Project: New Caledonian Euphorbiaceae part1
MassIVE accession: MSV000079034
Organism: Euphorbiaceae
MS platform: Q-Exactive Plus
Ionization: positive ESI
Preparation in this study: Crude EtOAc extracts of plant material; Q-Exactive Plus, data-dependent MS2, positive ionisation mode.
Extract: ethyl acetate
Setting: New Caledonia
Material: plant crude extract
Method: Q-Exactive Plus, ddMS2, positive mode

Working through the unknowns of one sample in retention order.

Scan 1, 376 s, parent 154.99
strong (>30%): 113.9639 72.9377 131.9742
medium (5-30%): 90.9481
Reads as inorganic or metal-containing ion. (p = 0.80)

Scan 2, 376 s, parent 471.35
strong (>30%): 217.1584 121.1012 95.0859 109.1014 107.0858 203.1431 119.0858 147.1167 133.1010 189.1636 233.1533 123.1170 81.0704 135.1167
By mass alone: 119.0858 C9H11+, 109.1014 C8H13+, 107.0858 C8H11+, 95.0859 C7H11+, 81.0704 C6H9+. Formula: undetermined. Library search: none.

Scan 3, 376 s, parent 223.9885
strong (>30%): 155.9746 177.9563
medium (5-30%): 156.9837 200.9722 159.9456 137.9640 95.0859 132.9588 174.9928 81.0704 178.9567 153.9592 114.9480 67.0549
Reads as inorganic or metal-containing ion. (p = 0.80)

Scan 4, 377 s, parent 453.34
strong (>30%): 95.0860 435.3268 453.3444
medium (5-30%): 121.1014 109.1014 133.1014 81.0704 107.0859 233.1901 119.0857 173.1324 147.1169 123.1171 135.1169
By mass alone: 173.1324 C13H17+, 119.0857 C9H11+, 109.1014 C8H13+, 107.0859 C8H11+, 95.0860 C7H11+, 81.0704 C6H9+. Formula: undetermined. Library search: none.

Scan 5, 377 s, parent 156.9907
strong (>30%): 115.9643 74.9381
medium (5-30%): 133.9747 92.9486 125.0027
Reads as inorganic or metal-containing ion. (p = 0.80)

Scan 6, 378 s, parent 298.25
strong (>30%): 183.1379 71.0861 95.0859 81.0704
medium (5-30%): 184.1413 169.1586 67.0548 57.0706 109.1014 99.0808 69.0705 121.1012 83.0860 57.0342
By mass alone: 109.1014 C8H13+, 99.0808 C6H11O+, 95.0859 C7H11+, 83.0860 C6H11+, 81.0704 C6H9+, 71.0861 C5H11+, 69.0705 C5H9+, 67.0548 C5H7+, 57.0706 C4H9+, 57.0342 C3H5O+. Formula: undetermined. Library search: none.

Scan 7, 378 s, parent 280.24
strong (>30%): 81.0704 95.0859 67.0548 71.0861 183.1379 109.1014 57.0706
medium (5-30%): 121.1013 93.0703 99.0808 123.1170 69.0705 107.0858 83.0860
By mass alone: 109.1014 C8H13+, 107.0858 C8H11+, 99.0808 C6H11O+, 95.0859 C7H11+, 93.0703 C7H9+, 83.0860 C6H11+, 81.0704 C6H9+, 71.0861 C5H11+, 69.0705 C5H9+, 67.0548 C5H7+, 57.0706 C4H9+. Formula: undetermined. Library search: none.

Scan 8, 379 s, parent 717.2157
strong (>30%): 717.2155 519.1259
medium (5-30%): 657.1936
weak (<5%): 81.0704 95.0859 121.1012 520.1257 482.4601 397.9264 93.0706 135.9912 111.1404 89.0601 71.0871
By mass alone: 95.0859 C7H11+, 93.0706 C7H9+, 89.0601 C4H9O2+, 81.0704 C6H9+. Formula: undetermined. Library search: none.

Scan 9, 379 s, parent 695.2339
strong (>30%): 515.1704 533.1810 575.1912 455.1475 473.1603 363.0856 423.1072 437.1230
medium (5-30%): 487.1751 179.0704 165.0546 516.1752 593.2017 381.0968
Formula: undetermined. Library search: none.

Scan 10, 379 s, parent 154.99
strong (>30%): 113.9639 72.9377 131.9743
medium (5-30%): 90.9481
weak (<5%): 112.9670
Reads as inorganic or metal-containing ion. (p = 0.80)

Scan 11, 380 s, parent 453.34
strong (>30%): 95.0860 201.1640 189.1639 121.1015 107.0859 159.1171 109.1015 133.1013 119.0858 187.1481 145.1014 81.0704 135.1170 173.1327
By mass alone: 173.1327 C13H17+, 159.1171 C12H15+, 145.1014 C11H13+, 119.0858 C9H11+, 109.1015 C8H13+, 107.0859 C8H11+, 95.0860 C7H11+, 81.0704 C6H9+. Formula: undetermined. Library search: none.

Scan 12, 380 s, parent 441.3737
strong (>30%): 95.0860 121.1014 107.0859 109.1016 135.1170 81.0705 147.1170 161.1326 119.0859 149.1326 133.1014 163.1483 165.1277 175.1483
By mass alone: 165.1277 C11H17O+, 163.1483 C12H19+, 161.1326 C12H17+, 149.1326 C11H17+, 119.0859 C9H11+, 109.1016 C8H13+, 107.0859 C8H11+, 95.0860 C7H11+, 81.0705 C6H9+. Formula: undetermined. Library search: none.

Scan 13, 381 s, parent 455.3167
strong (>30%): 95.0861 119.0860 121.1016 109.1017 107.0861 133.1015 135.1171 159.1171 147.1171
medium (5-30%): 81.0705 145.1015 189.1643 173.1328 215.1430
By mass alone: 173.1328 C13H17+, 159.1171 C12H15+, 145.1015 C11H13+, 119.0860 C9H11+, 109.1017 C8H13+, 107.0861 C8H11+, 95.0861 C7H11+, 81.0705 C6H9+. Formula: undetermined. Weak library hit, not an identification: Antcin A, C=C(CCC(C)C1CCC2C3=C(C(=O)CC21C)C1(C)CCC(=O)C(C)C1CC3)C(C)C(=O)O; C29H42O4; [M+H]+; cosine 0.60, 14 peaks.

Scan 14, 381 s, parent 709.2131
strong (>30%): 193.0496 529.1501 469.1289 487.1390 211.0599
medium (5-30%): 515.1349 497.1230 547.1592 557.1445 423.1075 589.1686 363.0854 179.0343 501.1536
Formula: undetermined. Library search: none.

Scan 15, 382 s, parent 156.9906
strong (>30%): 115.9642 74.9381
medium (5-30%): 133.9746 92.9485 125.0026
Reads as inorganic or metal-containing ion. (p = 0.80)
